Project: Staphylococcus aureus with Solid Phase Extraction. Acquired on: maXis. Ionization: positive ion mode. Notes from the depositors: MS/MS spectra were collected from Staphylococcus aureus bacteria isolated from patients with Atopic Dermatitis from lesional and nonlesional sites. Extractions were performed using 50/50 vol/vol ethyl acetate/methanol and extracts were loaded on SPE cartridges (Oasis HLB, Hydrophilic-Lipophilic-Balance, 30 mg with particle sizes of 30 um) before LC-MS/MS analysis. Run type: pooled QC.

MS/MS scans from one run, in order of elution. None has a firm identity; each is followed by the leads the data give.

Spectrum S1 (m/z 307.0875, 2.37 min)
120.1571 2
124.0830 4
136.0461 6
184.0034 12
186.0267 5
204.0399 6 C9H6N3O3+
213.0273 2
213.1139 4 C12H13N4+ loss of CH2O3S
238.0967 4
241.1061 5 C13H13N4O+ loss of H2O2S
244.1063 4 C13H14N3O2+ loss of HNOS
249.0936 5
307.0868 100 C13H15N4O3S+ precursor
-> Tentatively Cc1cc(C)nc(NS(=O)(=O)c2ccc(NC=O)cc2)n1 or a related isomer (C13H14N4O3S, [M+H]+). Likely class: Benzene and substituted derivatives. A better scan would help confirm this. Confidence 0.51.
Chance of each structure for C13H14N4O3S [M+H]+: Cc1cc(C)nc(NS(=O)(=O)c2ccc(NC=O)cc2)n1 0.37; formylsulfamethin, Cc1cc(NS(=O)(=O)c2ccc(NC=O)cc2)nc(C)n1 0.09; C=Nc1ccc(S(=O)(=O)Nc2nc(C)cc(C)n2)cc1O (in silico) 0.03; other 0.51

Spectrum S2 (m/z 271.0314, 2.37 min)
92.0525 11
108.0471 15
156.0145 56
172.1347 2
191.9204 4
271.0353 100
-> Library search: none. Tentative formulas, best first: C9H11N4O2S2+ (81% of fragment height).

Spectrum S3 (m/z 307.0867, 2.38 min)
120.0462 35 C4H10NOS+
124.0854 39 C6H10N3+
136.0366 31
148.0510 52 C7H6N3O+
184.0061 76 C7H6NO3S+
204.0496 100
241.0834 26
241.1063 37 C13H13N4O+ loss of H2O2S
270.1213 6
289.1803 24
305.2535 23
-> Tentative composition C13H15N4O3S+. Confidence 0.61.
Chance of each structure for C13H14N4O3S [M+H]+: C=Nc1ccc(S(=O)(=O)Nc2nc(C)cc(C)n2)cc1O (in silico) 0.12; formylsulfamethin, Cc1cc(NS(=O)(=O)c2ccc(NC=O)cc2)nc(C)n1 0.04; Cc1cc(C)nc(NS(=O)(=O)c2ccc(NC=O)cc2)n1 0.03; other 0.81

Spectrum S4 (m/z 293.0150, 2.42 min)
156.0114 11 C6H6NO2S+
210.0565 11
225.0118 9
264.0522 15
279.0908 12
293.0158 100 C9H10N4NaO2S2+ precursor
-> Tentative composition C9H10N4NaO2S2+. Another ion of the same compound would help confirm this. Confidence 0.68.

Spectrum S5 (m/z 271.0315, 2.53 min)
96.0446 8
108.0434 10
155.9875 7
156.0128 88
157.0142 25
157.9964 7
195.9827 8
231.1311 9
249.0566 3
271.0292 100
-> [M+H]+ of C9H10N4O2S2, probably sulfamethizole, Cc1nnc(NS(=O)(=O)c2ccc(N)cc2)s1.

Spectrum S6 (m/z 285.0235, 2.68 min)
108.0431 39 C6H6NO+
149.1382 12
156.0112 100 C6H6NO2S+
158.0031 8
168.1507 13
224.0212 6 C9H7ClN3O2+ loss of CH3NS
247.2399 6
252.0879 9
-> Tentatively Sulfachloropyridazine, Nc1ccc(S(=O)(=O)Nc2ccc(Cl)nn2)cc1 or a related isomer (C10H9ClN4O2S, [M+H]+). A better scan would help confirm this. Confidence 0.62.
Chance of each structure for C10H9ClN4O2S [M+H]+: Sulfachloropyridazine, Nc1ccc(S(=O)(=O)Nc2ccc(Cl)nn2)cc1 0.24; Sulfaclozine, Nc1ccc(S(=O)(=O)Nc2cncc(Cl)n2)cc1 0.11; other 0.65

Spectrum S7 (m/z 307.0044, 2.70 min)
160.0473 2 C6H7N3NaO+
197.1116 2
213.9469 5
283.1413 5
307.0020 100 C10H9ClN4NaO2S+ precursor
-> Tentatively Sulfachloropyridazine, Nc1ccc(S(=O)(=O)Nc2ccc(Cl)nn2)cc1 or a related isomer (C10H9ClN4O2S, [M+Na]+). Another ion of the same compound would help confirm this. Confidence 0.66.

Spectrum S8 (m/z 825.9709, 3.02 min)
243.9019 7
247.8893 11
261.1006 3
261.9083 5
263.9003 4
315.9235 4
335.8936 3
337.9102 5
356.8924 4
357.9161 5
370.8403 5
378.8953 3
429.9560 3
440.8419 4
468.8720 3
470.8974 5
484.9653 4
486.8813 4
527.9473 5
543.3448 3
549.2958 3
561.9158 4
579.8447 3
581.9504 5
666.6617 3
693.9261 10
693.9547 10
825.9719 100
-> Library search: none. Formula: undetermined. Losses from the precursor: C5H8O4 to 693.9261.
